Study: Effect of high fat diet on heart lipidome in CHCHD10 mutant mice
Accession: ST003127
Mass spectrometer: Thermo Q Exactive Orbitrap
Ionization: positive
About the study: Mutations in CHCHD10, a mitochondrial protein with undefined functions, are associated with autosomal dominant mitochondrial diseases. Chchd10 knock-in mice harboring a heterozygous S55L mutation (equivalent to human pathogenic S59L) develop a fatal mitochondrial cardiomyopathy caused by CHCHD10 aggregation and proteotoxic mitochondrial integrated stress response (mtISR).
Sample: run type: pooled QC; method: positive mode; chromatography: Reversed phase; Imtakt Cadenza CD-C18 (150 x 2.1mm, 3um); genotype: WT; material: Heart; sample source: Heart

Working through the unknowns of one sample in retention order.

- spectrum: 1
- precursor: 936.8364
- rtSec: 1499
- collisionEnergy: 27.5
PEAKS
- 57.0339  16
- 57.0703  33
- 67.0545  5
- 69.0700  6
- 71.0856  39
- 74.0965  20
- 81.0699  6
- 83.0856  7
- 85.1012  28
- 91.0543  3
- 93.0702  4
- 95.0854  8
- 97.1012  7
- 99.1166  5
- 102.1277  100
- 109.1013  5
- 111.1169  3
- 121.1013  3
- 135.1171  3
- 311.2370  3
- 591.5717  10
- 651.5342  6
Tentative composition C61H110NO5+.
Peak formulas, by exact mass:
- m/z 57.0339 C3H5O+
- m/z 57.0703 C4H9+
- m/z 67.0545 C5H7+
- m/z 69.0700 C5H9+
- m/z 71.0856 C5H11+
- m/z 81.0699 C6H9+
- m/z 83.0856 C6H11+
- m/z 85.1012 C6H13+
- m/z 95.0854 C7H11+
- m/z 97.1012 C7H13+
- m/z 99.1166 C7H15+
- m/z 109.1013 C8H13+
- m/z 591.5717 C39H75O3+
- m/z 651.5342 C43H71O4+

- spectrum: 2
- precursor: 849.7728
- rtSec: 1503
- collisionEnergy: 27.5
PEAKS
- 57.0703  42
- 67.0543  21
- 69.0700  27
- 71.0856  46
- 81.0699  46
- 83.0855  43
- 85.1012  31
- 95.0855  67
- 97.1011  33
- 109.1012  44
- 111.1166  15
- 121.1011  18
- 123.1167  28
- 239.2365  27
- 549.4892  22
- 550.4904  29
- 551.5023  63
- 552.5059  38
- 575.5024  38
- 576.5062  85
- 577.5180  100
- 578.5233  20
Tentative composition C53H102NO6+.

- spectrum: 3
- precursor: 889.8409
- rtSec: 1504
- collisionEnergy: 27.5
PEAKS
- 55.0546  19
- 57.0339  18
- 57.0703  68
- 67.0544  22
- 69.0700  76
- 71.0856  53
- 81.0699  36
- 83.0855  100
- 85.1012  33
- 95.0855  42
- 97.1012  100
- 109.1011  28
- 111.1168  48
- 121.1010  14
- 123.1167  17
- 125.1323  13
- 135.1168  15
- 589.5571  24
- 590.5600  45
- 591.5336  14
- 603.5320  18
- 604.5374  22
Tentative composition C57H110NO5+.

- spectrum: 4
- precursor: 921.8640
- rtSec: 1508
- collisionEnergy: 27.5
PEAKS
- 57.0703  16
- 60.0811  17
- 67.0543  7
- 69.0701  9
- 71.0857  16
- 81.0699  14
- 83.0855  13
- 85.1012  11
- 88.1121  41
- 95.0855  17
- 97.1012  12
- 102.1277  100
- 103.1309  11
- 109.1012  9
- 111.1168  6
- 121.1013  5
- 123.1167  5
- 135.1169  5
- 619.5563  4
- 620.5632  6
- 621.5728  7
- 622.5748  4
Low-mass fragments fit 135.1169 C10H15+, 121.1013 C9H13+, 111.1168 C8H15+, 109.1012 C8H13+, 102.1277 C6H16N+, 97.1012 C7H13+, 95.0855 C7H11+, 88.1121 C5H14N+, 85.1012 C6H13+, 83.0855 C6H11+, 81.0699 C6H9+, 71.0857 C5H11+, 69.0701 C5H9+, 67.0543 C5H7+, 60.0811 C3H10N+, 57.0703 C4H9+.

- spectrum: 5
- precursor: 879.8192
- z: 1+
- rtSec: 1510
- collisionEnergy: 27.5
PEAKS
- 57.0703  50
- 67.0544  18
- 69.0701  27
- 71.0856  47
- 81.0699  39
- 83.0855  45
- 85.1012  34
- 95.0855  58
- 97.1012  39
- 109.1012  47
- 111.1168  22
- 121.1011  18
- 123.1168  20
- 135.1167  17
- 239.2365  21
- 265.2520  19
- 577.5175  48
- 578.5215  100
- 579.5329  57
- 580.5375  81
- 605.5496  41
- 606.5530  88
The ion is C55H108NO6+. What was isolated is the M+1 isotope of that ion.

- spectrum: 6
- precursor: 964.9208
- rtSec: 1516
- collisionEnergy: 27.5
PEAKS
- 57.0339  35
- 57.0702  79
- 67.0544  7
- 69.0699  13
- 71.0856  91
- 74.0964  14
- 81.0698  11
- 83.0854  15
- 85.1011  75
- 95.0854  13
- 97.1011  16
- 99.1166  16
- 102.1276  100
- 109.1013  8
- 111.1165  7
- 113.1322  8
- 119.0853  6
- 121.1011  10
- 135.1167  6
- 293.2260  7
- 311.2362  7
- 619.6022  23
Tentative composition C61H120NO6+. What was isolated is the M+2 isotope of that ion. The spectrum may be mixed.

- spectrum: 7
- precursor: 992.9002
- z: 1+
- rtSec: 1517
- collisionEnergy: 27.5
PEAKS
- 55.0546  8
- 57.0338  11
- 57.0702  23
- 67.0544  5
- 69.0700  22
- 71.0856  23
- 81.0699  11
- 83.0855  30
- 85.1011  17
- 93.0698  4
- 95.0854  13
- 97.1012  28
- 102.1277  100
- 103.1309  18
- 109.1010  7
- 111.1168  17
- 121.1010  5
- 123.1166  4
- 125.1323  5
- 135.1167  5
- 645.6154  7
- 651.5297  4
Tentative composition C65H118NO5+. This ion alone may not settle the call.
Peak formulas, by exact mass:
- m/z 55.0546 C4H7+
- m/z 57.0338 C3H5O+
- m/z 57.0702 C4H9+
- m/z 67.0544 C5H7+
- m/z 69.0700 C5H9+
- m/z 71.0856 C5H11+
- m/z 81.0699 C6H9+
- m/z 83.0855 C6H11+
- m/z 85.1011 C6H13+
- m/z 93.0698 C7H9+
- m/z 95.0854 C7H11+
- m/z 97.1012 C7H13+
- m/z 102.1277 C6H16N+
- m/z 109.1010 C8H13+
- m/z 111.1168 C8H15+
- m/z 121.1010 C9H13+
- m/z 123.1166 C9H15+
- m/z 125.1323 C9H17+
- m/z 135.1167 C10H15+
- m/z 645.6154 C43H81O3+

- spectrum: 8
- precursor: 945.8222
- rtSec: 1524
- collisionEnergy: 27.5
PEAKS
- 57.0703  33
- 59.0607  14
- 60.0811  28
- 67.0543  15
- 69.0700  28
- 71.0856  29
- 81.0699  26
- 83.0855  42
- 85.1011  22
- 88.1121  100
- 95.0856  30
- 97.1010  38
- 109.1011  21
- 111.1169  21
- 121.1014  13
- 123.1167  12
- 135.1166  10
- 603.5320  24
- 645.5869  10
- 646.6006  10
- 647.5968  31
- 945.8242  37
Low-mass fragments fit 135.1166 C10H15+, 123.1167 C9H15+, 121.1014 C9H13+, 111.1169 C8H15+, 109.1011 C8H13+, 97.1010 C7H13+, 95.0856 C7H11+, 88.1121 C5H14N+, 85.1011 C6H13+, 83.0855 C6H11+, 81.0699 C6H9+, 71.0856 C5H11+, 69.0700 C5H9+, 67.0543 C5H7+, 60.0811 C3H10N+, 59.0607 C2H7N2+, 57.0703 C4H9+.

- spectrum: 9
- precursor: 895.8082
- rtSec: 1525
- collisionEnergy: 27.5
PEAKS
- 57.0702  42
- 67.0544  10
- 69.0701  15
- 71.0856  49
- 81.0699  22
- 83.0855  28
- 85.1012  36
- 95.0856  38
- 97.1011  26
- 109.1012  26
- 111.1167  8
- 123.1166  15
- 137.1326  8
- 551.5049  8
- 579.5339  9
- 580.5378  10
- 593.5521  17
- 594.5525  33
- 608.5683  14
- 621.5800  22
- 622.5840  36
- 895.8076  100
Tentative composition C57H108NaO5+. The spectrum may be mixed.
Peak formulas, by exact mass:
- m/z 57.0702 C4H9+
- m/z 67.0544 C5H7+
- m/z 69.0701 C5H9+
- m/z 71.0856 C5H11+
- m/z 81.0699 C6H9+
- m/z 83.0855 C6H11+
- m/z 85.1012 C6H13+
- m/z 95.0856 C7H11+
- m/z 97.1011 C7H13+
- m/z 109.1012 C8H13+
- m/z 111.1167 C8H15+
- m/z 123.1166 C9H15+
- m/z 137.1326 C10H17+
- m/z 551.5049 C35H67O4+
- m/z 593.5521 C38H73O4+
- m/z 895.8076 precursor

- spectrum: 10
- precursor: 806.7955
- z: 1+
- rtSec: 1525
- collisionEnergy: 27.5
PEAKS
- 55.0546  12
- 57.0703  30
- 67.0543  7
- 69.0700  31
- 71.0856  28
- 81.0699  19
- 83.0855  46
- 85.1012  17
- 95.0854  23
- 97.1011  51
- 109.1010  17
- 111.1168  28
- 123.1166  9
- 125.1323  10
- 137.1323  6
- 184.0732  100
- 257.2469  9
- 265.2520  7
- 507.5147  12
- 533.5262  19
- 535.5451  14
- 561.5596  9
Low-mass fragments fit 137.1323 C10H17+, 125.1323 C9H17+, 123.1166 C9H15+, 111.1168 C8H15+, 109.1010 C8H13+, 97.1011 C7H13+, 95.0854 C7H11+, 85.1012 C6H13+, 83.0855 C6H11+, 81.0699 C6H9+, 71.0856 C5H11+, 69.0700 C5H9+, 67.0543 C5H7+, 57.0703 C4H9+, 55.0546 C4H7+.

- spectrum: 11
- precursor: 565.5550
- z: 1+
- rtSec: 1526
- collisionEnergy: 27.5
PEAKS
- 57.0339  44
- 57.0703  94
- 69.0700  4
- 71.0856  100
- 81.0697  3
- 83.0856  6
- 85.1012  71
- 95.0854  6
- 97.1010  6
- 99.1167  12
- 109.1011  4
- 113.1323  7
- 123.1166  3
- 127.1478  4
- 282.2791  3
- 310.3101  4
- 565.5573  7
Tentative formulas, best first: C37H73O3+, score 0.90. Top candidate: [M+H]+ of C37H72O3. If C37H73O3+: fragments: 113.1323 C8H17+, 99.1167 C7H15+, 97.1010 C7H13+, 95.0854 C7H11+, 85.1012 C6H13+, 83.0856 C6H11+, 71.0856 C5H11+, 57.0703 C4H9+, 57.0339 C3H5O+.

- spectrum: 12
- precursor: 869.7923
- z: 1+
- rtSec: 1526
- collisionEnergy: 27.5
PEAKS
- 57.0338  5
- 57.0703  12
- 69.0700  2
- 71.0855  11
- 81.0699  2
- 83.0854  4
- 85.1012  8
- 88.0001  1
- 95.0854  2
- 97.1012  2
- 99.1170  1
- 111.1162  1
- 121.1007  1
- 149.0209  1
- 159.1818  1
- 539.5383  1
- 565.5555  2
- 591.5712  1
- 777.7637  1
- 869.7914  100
Tentative composition C55H106NaO5+.
Peak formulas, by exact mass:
- m/z 57.0338 C3H5O+
- m/z 57.0703 C4H9+
- m/z 69.0700 C5H9+
- m/z 71.0855 C5H11+
- m/z 81.0699 C6H9+
- m/z 83.0854 C6H11+
- m/z 85.1012 C6H13+
- m/z 95.0854 C7H11+
- m/z 97.1012 C7H13+
- m/z 99.1170 C7H15+
- m/z 111.1162 C8H15+
- m/z 121.1007 C9H13+
- m/z 149.0209 C6H6NaO3+
- m/z 539.5383 C35H71O3+
- m/z 565.5555 C37H73O3+
- m/z 591.5712 C39H75O3+
- m/z 869.7914 precursor

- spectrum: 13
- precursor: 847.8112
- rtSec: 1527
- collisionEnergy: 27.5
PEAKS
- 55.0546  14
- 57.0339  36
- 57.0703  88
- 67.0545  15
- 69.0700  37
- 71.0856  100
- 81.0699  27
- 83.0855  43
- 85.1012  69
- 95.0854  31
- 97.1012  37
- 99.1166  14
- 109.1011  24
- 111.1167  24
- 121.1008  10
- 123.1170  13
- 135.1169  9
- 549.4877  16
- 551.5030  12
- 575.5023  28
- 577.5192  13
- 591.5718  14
Tentative composition C55H107O5+.
Peak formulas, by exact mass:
- m/z 55.0546 C4H7+
- m/z 57.0339 C3H5O+
- m/z 57.0703 C4H9+
- m/z 67.0545 C5H7+
- m/z 69.0700 C5H9+
- m/z 71.0856 C5H11+
- m/z 81.0699 C6H9+
- m/z 83.0855 C6H11+
- m/z 85.1012 C6H13+
- m/z 95.0854 C7H11+
- m/z 97.1012 C7H13+
- m/z 99.1166 C7H15+
- m/z 109.1011 C8H13+
- m/z 111.1167 C8H15+
- m/z 121.1008 C9H13+
- m/z 123.1170 C9H15+
- m/z 135.1169 C10H15+
- m/z 549.4877 C35H65O4+
- m/z 551.5030 C35H67O4+
- m/z 577.5192 C37H69O4+
- m/z 591.5718 C39H75O3+

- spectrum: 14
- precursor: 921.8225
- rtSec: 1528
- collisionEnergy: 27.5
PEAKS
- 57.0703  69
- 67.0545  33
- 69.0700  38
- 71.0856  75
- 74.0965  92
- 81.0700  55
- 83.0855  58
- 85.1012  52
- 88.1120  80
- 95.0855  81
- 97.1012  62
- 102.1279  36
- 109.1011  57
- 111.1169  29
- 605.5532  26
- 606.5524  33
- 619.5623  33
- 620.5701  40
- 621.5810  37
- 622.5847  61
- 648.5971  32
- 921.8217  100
Tentative composition C59H110NaO5+. This ion alone may not settle the call. The spectrum may be mixed.
Peak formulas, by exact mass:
- m/z 57.0703 C4H9+
- m/z 67.0545 C5H7+
- m/z 69.0700 C5H9+
- m/z 71.0856 C5H11+
- m/z 81.0700 C6H9+
- m/z 83.0855 C6H11+
- m/z 85.1012 C6H13+
- m/z 95.0855 C7H11+
- m/z 97.1012 C7H13+
- m/z 109.1011 C8H13+
- m/z 111.1169 C8H15+
- m/z 619.5623 C38H76NaO4+
- m/z 921.8217 precursor

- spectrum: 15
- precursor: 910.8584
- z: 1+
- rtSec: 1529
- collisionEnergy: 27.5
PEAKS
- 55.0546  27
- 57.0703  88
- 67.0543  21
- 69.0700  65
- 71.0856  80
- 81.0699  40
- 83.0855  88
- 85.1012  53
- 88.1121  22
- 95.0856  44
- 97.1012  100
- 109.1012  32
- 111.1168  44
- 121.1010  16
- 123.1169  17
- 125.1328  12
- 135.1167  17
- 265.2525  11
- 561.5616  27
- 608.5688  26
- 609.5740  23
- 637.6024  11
Low-mass fragments fit 135.1167 C10H15+, 125.1328 C9H17+, 123.1169 C9H15+, 121.1010 C9H13+, 111.1168 C8H15+, 109.1012 C8H13+, 97.1012 C7H13+, 95.0856 C7H11+, 88.1121 C5H14N+, 85.1012 C6H13+, 83.0855 C6H11+, 81.0699 C6H9+, 71.0856 C5H11+, 69.0700 C5H9+, 67.0543 C5H7+, 57.0703 C4H9+, 55.0546 C4H7+.

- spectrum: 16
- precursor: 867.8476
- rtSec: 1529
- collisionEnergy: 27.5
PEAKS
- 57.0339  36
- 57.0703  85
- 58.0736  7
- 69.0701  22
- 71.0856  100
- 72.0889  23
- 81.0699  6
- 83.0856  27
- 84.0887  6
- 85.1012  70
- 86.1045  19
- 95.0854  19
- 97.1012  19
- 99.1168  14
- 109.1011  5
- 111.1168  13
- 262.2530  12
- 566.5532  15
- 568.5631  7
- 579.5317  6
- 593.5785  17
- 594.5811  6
Tentative composition C54H111N2O5+. This ion alone may not settle the call.
Peak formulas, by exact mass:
- m/z 57.0339 C3H5O+
- m/z 57.0703 C4H9+
- m/z 69.0701 C5H9+
- m/z 71.0856 C5H11+
- m/z 81.0699 C6H9+
- m/z 83.0856 C6H11+
- m/z 85.1012 C6H13+
- m/z 95.0854 C7H11+
- m/z 97.1012 C7H13+
- m/z 99.1168 C7H15+
- m/z 109.1011 C8H13+
- m/z 111.1168 C8H15+
- m/z 262.2530 C18H32N+

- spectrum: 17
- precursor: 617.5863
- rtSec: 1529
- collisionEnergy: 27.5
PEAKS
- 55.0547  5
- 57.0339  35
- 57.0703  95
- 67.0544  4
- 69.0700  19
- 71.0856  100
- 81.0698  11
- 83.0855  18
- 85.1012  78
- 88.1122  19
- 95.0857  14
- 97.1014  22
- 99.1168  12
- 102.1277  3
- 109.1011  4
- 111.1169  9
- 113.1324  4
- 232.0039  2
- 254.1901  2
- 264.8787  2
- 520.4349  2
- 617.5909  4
Low-mass fragments fit 111.1169 C8H15+, 99.1168 C7H15+, 97.1014 C7H13+, 95.0857 C7H11+, 88.1122 C5H14N+, 85.1012 C6H13+, 83.0855 C6H11+, 81.0698 C6H9+, 71.0856 C5H11+, 69.0700 C5H9+, 57.0703 C4H9+, 57.0339 C3H5O+.

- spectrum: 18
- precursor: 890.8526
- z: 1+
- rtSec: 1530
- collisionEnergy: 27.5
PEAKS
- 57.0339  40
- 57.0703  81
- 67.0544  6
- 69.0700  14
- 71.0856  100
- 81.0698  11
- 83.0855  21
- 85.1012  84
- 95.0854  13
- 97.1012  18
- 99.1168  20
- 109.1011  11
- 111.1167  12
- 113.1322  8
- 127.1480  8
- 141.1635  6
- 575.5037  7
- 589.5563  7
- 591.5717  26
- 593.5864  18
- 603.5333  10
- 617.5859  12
Tentative composition C57H112NO5+.
Peak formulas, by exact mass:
- m/z 57.0339 C3H5O+
- m/z 57.0703 C4H9+
- m/z 67.0544 C5H7+
- m/z 69.0700 C5H9+
- m/z 71.0856 C5H11+
- m/z 81.0698 C6H9+
- m/z 83.0855 C6H11+
- m/z 85.1012 C6H13+
- m/z 95.0854 C7H11+
- m/z 97.1012 C7H13+
- m/z 99.1168 C7H15+
- m/z 109.1011 C8H13+
- m/z 111.1167 C8H15+
- m/z 113.1322 C8H17+
- m/z 127.1480 C9H19+
- m/z 141.1635 C10H21+
- m/z 589.5563 C39H73O3+
- m/z 591.5717 C39H75O3+
- m/z 593.5864 C39H77O3+
- m/z 617.5859 C41H77O3+

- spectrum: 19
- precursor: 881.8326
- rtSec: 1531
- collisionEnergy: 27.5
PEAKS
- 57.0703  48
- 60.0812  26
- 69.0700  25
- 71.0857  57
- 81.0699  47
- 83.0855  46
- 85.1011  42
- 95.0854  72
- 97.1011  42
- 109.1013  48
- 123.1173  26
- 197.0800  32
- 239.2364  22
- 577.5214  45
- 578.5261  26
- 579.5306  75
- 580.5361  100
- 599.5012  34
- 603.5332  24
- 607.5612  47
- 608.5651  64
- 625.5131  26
The ion is C55H110NO6+. Class: Glycerolipids. What was isolated is the M+1 isotope of that ion. The spectrum may be mixed.

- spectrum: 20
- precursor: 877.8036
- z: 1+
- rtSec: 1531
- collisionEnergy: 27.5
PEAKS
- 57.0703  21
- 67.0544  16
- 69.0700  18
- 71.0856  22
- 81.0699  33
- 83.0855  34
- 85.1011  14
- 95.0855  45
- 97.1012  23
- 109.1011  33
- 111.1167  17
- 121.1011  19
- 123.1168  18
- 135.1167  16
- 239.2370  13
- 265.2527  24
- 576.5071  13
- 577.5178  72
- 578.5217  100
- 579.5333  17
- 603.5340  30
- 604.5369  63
Tentative composition C55H106NO6+. What was isolated is the M+1 isotope of that ion.

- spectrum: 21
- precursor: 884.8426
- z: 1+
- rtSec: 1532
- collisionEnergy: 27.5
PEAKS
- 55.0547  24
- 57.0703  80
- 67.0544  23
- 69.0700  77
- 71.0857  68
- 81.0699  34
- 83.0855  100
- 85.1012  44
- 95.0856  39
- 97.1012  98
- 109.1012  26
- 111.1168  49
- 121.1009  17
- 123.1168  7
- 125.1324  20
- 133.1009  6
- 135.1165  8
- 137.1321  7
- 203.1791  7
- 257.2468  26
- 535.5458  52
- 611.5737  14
Low-mass fragments fit 137.1321 C10H17+, 135.1165 C10H15+, 133.1009 C10H13+, 125.1324 C9H17+, 123.1168 C9H15+, 121.1009 C9H13+, 111.1168 C8H15+, 109.1012 C8H13+, 97.1012 C7H13+, 95.0856 C7H11+, 85.1012 C6H13+, 83.0855 C6H11+, 81.0699 C6H9+, 71.0857 C5H11+, 69.0700 C5H9+, 67.0544 C5H7+, 57.0703 C4H9+, 55.0547 C4H7+.

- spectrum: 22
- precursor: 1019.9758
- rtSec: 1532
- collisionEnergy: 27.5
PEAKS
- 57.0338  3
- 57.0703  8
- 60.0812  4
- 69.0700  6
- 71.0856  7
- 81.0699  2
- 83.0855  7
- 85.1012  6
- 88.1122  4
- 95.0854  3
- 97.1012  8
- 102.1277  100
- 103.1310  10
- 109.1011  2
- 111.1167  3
Tentative composition C65H128NO6+. What was isolated is the M+1 isotope of that ion.
